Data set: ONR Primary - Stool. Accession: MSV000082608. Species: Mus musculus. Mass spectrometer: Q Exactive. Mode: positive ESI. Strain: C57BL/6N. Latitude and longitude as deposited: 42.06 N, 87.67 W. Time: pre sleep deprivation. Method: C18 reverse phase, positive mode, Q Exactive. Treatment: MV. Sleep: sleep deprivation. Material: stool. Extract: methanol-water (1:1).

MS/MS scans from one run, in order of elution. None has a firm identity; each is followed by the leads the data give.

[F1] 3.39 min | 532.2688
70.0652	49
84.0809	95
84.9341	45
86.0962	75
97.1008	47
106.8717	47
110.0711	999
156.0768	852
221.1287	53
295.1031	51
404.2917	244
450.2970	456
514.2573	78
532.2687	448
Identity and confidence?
Small ions: 156.0768 C6H10N3O2+, 110.0711 C5H8N3+, 86.0962 C5H12N+, 84.0809 C5H10N+. Formula candidates: C24H42N3O8S+ (84% of fragment height). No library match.

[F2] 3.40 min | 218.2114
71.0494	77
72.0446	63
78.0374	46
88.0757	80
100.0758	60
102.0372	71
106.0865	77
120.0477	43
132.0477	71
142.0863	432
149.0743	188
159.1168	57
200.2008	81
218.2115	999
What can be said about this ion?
Ion formula C12H28NO2+; adduct and structure open.

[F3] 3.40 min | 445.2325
72.0810	607	C4H10N+
118.0862	77	C5H12NO2+
137.0596	509	C8H9O2+
156.0771	76
179.0696	209	C10H11O3+
250.1434	999	C14H20NO3+
251.1481	85
260.0919	72	C14H14NO4+
267.1699	745	C14H23N2O3+
269.1902	82	C19H25O+
290.1019	178	C15H16NO5+
301.1554	72	C17H21N2O3+
320.1123	469	C16H18NO6+
445.2306	240	precursor
What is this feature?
[M+H]+ of C24H32N2O6; best candidate, uncertain: JBIR-94, COc1cc(CCC(=O)NCCCCNC(=O)CCc2ccc(O)c(OC)c2)ccc1O.
Chance of each structure for C24H32N2O6 [M+H]+: JBIR-94, COc1cc(CCC(=O)NCCCCNC(=O)CCc2ccc(O)c(OC)c2)ccc1O 0.66 | none of these 0.34

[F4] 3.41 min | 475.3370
84.0808	661	C5H10N+
128.0704	251	C6H10NO2+
130.0861	462	C6H12NO2+
139.1114	112	C9H15O+
147.1125	195	C6H15N2O2+
155.1064	106	C9H15O2+
189.1236	271	C8H17N2O3+
211.1325	167	C12H19O3+
271.2012	413	C14H27N2O3+
275.2001	181
293.2105	999
311.2210	544	C18H31O4+
343.2224	276	C17H31N2O5+
475.3366	95	precursor
Which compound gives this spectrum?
Best ion formula, uncertain: C24H47N2O7+.

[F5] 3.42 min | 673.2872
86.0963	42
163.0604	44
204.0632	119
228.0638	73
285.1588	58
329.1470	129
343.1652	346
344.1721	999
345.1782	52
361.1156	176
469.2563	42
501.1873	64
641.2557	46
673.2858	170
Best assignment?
Formula candidates: C39H42N2NaO7+ (90% of fragment height). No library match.

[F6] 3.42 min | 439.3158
84.0808	285	C5H10N+
86.0965	61	C5H12N+
110.0709	19
119.0860	18	C9H11+
130.0862	121	C6H12NO2+
138.1275	58	C9H16N+
292.2263	213	C18H30NO2+
310.2368	403	C18H32NO3+
311.2402	18
379.0996	17
394.2955	207	C23H40NO4+
421.2651	16
422.1504	20
439.3169	999	precursor
What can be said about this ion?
Best ion formula, uncertain: C24H43N2O5+. This scan alone may not settle the call.

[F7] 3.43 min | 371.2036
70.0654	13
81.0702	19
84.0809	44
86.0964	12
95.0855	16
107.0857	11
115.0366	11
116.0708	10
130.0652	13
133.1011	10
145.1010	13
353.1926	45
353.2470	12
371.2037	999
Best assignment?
Neutral losses: H2O to 353.1926. Small ions: 145.1010 C11H13+, 133.1011 C10H13+, 130.0652 C9H8N+, 116.0708 C5H10NO2+, 107.0857 C8H11+, 95.0855 C7H11+, 86.0964 C5H12N+, 84.0809 C5H10N+, 81.0702 C6H9+, 70.0654 C4H8N+. No confident formula. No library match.

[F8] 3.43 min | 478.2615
107.0856	92	C8H11+
119.0854	124	C9H11+
123.0802	140	C8H11O+
126.0218	999	C2H8NO3S+
133.1009	173	C10H13+
149.0961	109	C10H13O+
208.0635	168	C7H14NO4S+
211.1478	189	C16H19+
225.1637	169	C17H21+
229.1584	233	C16H21O+
243.1744	219	C17H23O+
335.2363	399	C24H31O+
353.2473	689	C24H33O2+
478.2612	405	precursor
Which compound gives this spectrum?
Likely formula C26H43NO7S ([M+H-2H2O]+, ion C26H40NO5S+).
Chance of each structure: CC(CCC(=O)NCCS(=O)(=O)O)C1CCC2C3C=CC4CC(=O)CCC4(C)C3CC(O)C12C as [M+H-H2O]+ (in silico) 0.07 | CC(CCC(=O)NCCS(=O)(=O)O)C1CCC2=C3CCC4CC(=O)CCC4(C)C3C=CC21C as [M+H]+ (in silico) 0.04 | none of these 0.89

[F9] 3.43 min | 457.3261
84.0808	602	C5H10N+
86.0963	268	C5H12N+
109.1014	181	C8H13+
125.0962	143	C8H13O+
128.0707	238	C6H10NO2+
130.0863	424	C6H12NO2+
139.1119	174	C9H15O+
147.1139	190
151.1118	174	C10H15O+
155.1069	82	C9H15O2+
215.1757	83	C11H23N2O2+
275.2017	180
293.2109	999	C18H29O3+
311.2209	332	C18H31O4+
Which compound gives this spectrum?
Best ion formula, uncertain: C24H45N2O6+. This scan alone may not settle the call.

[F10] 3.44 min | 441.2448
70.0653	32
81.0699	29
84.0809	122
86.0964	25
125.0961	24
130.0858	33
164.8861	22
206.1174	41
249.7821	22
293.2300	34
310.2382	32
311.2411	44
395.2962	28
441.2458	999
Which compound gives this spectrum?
Small ions: 130.0858 C6H12NO2+, 125.0961 C8H13O+, 86.0964 C5H12N+, 84.0809 C5H10N+, 81.0699 C6H9+, 70.0653 C4H8N+. No confident formula. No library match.

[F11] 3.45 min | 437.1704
65.0719	26
70.0656	32
72.0810	741	C4H10N+
84.0807	123	C5H10N+
116.0704	37
130.0865	39
306.0501	31
349.0695	93	C20H13O6+
366.0960	103	C20H16NO6+
367.0779	42
378.0970	999	C21H16NO6+
379.1017	89
420.1438	834	C24H22NO6+
421.1472	86
Annotation?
Best ion formula, uncertain: C24H25N2O6+.

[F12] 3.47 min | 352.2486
70.0654	14	C4H8N+
81.0703	18	C6H9+
84.0810	42	C5H10N+
95.0855	16	C7H11+
107.0858	15	C8H11+
121.1013	14	C9H13+
134.0964	47	C9H12N+
137.0597	20	C8H9O2+
197.1296	16
234.1490	14	C14H20NO2+
272.1999	44	C18H26NO+
290.2108	24	C18H28NO2+
308.2192	15
352.2487	999	precursor
Which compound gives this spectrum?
Best ion formula, uncertain: C20H34NO4+.

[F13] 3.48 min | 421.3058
70.0654	29
84.0809	710	C5H10N+
85.0649	30
86.0964	37
109.1009	24
116.0712	25
130.0856	160	C6H12NO2+
192.9388	20
274.2151	269
276.8455	25
292.2266	946	C18H30NO2+
293.2307	92
376.2854	128	C23H38NO3+
421.3075	999	precursor
Annotation?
Best ion formula, uncertain: C24H41N2O4+.

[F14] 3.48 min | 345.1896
81.0697	18
84.0807	25
95.0856	25	C7H11+
105.0694	29	C8H9+
121.1007	22
155.0699	20
219.1373	19
258.0394	19
273.1668	557	C12H26NaO5+
274.1701	27
309.0858	37
309.3677	20
327.0951	77
345.1869	999	precursor
Which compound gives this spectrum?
Best ion formula, uncertain: C15H30NaO7+. This scan alone may not settle the call.
Chance of each structure for C15H30O7 [M+Na]+: CC(O)COC(C)COC(C)COC(C)COCCC(=O)O 0.14 | CC(O)COC(C)COC(C)COC(C)COC(C)C(=O)O (in silico) 0.08 | CCCCOCCOCCOCCOCCOCCC(=O)O 0.05 | none of these 0.73

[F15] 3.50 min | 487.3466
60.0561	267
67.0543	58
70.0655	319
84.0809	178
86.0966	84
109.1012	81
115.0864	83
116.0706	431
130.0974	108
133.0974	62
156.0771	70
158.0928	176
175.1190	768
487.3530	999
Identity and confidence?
Small ions: 133.0974 C5H13N2O2+, 130.0974 C5H12N3O+, 116.0706 C5H10NO2+, 115.0864 C5H11N2O+, 109.1012 C8H13+, 86.0966 C5H12N+, 84.0809 C5H10N+, 70.0655 C4H8N+, 67.0543 C5H7+. No confident formula. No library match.

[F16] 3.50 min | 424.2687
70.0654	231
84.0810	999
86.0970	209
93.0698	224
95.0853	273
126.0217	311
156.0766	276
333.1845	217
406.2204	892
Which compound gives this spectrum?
Small ions: 156.0766 C6H10N3O2+, 95.0853 C7H11+, 93.0698 C7H9+, 86.0970 C5H12N+, 84.0810 C5H10N+, 70.0654 C4H8N+. No confident formula. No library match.

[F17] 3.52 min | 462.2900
56.0499	100	C3H6N+
81.0700	55	C6H9+
97.1013	46	C7H13+
102.0547	50	C4H8NO2+
104.0527	392	C4H10NS+
107.0854	40
126.0219	119	C2H8NO3S+
133.0316	489	C5H9O2S+
147.1167	58	C11H15+
150.0583	999	C5H12NO2S+
159.1167	42	C12H15+
189.1119	53	C9H17O4+
336.2386	108	C16H34NO6+
337.2467	37
Best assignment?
Best ion formula, uncertain: C23H44NO6S+. This scan alone may not settle the call.

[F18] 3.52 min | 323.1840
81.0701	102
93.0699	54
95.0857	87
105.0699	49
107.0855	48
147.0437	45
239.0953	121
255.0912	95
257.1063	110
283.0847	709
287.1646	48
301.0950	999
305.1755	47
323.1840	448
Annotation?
Best ion formula, uncertain: C18H27O5+. This scan alone may not settle the call. Much of the strong signal is not assigned to this ion.

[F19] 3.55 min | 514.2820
70.0653	110	C4H8N+
84.0809	341	C5H10N+
86.0966	138	C5H12N+
110.0716	110
126.0218	562	C2H8NO3S+
208.0643	128	C7H14NO4S+
227.1432	275	C16H19O+
235.1487	282	C18H19+
253.1590	104	C18H21O+
279.1743	92	C20H23O+
317.2275	169
335.2355	999	C24H31O+
460.2535	388
478.2627	387	C26H40NO5S+
What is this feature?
Likely formula C26H43NO7S ([M+H]+, ion C26H44NO7S+).
Chance of each structure for C26H43NO7S [M+H]+: 7-oxo-taurodeoxycholate, CC(CCC(=O)NCCS(=O)(=O)O)C1CCC2C3C(=O)CC4CC(O)CCC4(C)C3CC(O)C12C 0.54 | none of these 0.46

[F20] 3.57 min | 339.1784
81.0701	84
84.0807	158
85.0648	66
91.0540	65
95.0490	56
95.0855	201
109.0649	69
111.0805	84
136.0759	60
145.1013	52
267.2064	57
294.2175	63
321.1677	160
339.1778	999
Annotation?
Neutral losses: H2O to 321.1677. Small ions: 145.1013 C11H13+, 136.0759 C8H10NO+, 111.0805 C7H11O+, 109.0649 C7H9O+, 95.0855 C7H11+, 95.0490 C6H7O+, 91.0540 C7H7+, 85.0648 C5H9O+, 84.0807 C5H10N+, 81.0701 C6H9+. Formula candidates: C12H28N4O5P+ (91% of fragment height); C17H24N4NaO2+ (91% of fragment height). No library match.

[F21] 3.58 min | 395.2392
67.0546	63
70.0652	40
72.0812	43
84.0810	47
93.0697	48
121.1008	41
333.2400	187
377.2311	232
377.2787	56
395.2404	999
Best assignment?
Small ions: 121.1008 C9H13+, 93.0697 C7H9+, 84.0810 C5H10N+, 72.0812 C4H10N+, 70.0652 C4H8N+, 67.0546 C5H7+. No confident formula. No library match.

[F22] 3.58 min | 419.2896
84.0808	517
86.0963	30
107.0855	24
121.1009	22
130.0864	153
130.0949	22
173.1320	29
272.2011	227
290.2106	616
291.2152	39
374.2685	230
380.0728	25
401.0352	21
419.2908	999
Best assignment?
Neutral losses: CH3NO to 374.2685. Formula candidates: C24H39N2O4+ (74% of fragment height). Top candidate: [M+H]+ of C24H38N2O4. If C24H39N2O4+: main product ions: 374.2685 C23H36NO3+, 290.2106 C18H28NO2+, 272.2011 C18H26NO+, 173.1320 C13H17+, 130.0864 C6H12NO2+, 86.0963 C5H12N+, 84.0808 C5H10N+. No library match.

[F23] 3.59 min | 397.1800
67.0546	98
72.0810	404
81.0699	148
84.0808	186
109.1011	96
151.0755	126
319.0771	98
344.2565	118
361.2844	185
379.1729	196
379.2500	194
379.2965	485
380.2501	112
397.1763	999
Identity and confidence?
Small ions: 151.0755 C9H11O2+, 109.1011 C8H13+, 84.0808 C5H10N+, 81.0699 C6H9+, 72.0810 C4H10N+, 67.0546 C5H7+. No confident formula. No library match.

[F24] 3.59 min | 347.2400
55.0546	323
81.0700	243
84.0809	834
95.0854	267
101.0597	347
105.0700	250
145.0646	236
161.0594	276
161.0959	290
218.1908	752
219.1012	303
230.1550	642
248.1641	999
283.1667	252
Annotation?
Small ions: 105.0700 C8H9+, 101.0597 C5H9O2+, 95.0854 C7H11+, 84.0809 C5H10N+, 81.0700 C6H9+, 55.0546 C4H7+. No confident formula. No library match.

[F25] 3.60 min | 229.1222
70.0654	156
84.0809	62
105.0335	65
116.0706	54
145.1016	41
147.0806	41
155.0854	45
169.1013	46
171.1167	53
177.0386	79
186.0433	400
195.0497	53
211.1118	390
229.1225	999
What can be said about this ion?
Neutral losses: H2O to 211.1118, C2H4O2 to 169.1013. Small ions: 171.1167 C13H15+, 169.1013 C13H13+, 155.0854 C12H11+, 145.1016 C11H13+, 84.0809 C5H10N+, 70.0654 C4H8N+. No confident formula. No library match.

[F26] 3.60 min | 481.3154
126.0218	999
159.1164	189	C12H15+
199.1480	178	C15H19+
208.0642	193
209.1319	240	C16H17+
213.1634	168	C16H21+
227.1430	210	C16H19O+
269.1898	156
287.2001	200	C19H27O2+
319.2420	342	C24H31+
337.2522	489	C24H33O+
338.2562	282
462.2664	491
463.2679	367
Which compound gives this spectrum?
Likely formula C27H44O7 ([M+H]+, ion C27H45O7+). This scan alone may not settle the call.

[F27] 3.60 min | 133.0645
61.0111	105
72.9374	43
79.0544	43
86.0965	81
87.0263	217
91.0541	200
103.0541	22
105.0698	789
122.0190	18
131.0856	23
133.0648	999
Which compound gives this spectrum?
Neutral losses: CO to 105.0698, C2H2O to 91.0541. Small ions: 105.0698 C8H9+, 91.0541 C7H7+, 86.0965 C5H12N+, 79.0544 C6H7+. No confident formula. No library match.

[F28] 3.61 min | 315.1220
105.0698	39
107.0490	142	C7H7O+
121.0648	29
123.0439	117	C7H7O2+
133.0647	999	C9H9O+
134.0679	44
145.0646	53	C10H9O+
149.0596	60	C9H9O2+
165.0545	82	C9H9O3+
261.0909	30
279.1009	100	C18H15O3+
297.0753	95
297.1115	166	C18H17O4+
315.1227	34	precursor
Which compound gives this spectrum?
Tentatively 6-Hydroxyenterolactone, O=C1OCC(Cc2cccc(O)c2)C1Cc1cc(O)ccc1O or a related isomer (C18H18O5, [M+H]+). Class: Furanoid lignans.
Chance of each structure for C18H18O5 [M+H]+: 5-Hydroxyenterolactone, O=C1OCC(Cc2cccc(O)c2)C1Cc1cc(O)cc(O)c1 0.26 | 4'-Hydroxyenterolactone, O=C1OCC(Cc2ccc(O)c(O)c2)C1Cc1cccc(O)c1 0.10 | 4-Hydroxyenterolactone, O=C1OCC(Cc2cccc(O)c2)C1Cc1ccc(O)c(O)c1 0.08 | 6'-Hydroxyenterolactone, O=C1OCC(Cc2cc(O)ccc2O)C1Cc1cccc(O)c1 0.04 | 6-Hydroxyenterolactone, O=C1OCC(Cc2cccc(O)c2)C1Cc1cc(O)ccc1O 0.04 | none of these 0.48

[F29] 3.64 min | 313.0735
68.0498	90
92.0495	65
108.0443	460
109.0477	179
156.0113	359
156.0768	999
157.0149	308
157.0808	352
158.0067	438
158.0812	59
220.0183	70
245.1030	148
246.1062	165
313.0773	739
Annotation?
Small ions: 108.0443 C6H6NO+, 92.0495 C6H6N+, 68.0498 C4H6N+. No confident formula. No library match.
